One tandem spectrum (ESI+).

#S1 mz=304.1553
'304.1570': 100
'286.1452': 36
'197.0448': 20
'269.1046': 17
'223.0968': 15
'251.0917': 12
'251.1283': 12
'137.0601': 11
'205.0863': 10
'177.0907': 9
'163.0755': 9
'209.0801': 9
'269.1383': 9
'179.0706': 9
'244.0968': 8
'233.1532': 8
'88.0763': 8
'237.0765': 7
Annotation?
Tentative composition C17H22NO4+. (p = 0.69). Eluted at 3.0 min.
Peak formulas, by exact mass: 88.0763 = C4H10NO+ | 137.0601 = C8H9O2+ (C9H13NO2 lost) | 163.0755 = C10H11O2+ (C7H11NO2 lost) | 179.0706 = C10H11O3+ (C7H11NO lost) | 205.0863 = C12H13O3+ (C5H9NO lost) | 223.0968 = C12H15O4+ (C5H7N lost) | 251.1283 = C14H19O4+ (C3H3N lost) | 286.1452 = C17H20NO3+ (H2O lost) | 304.1570 = C17H22NO4+ (precursor)
Candidates for C17H21NO4 [M+H]+, with the chance of each: Hydromorphinol, CN1CCC23c4c5ccc(O)c4OC2C(O)CCC3(O)C1C5 0.10 | other 0.90

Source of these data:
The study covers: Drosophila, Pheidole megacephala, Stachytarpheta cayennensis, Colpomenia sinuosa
Acquired on: Q Exactive
Preparation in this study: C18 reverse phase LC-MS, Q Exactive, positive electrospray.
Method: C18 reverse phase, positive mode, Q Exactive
Latitude and longitude as deposited: 21.63 N, 158.05 W
Extract: methanol (100%)
Material: seawater dissolved organic matter
Title: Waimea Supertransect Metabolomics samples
Tags: Hawaii, Waimea Supertransect, water (DOM), soil/sediment, insects, plant
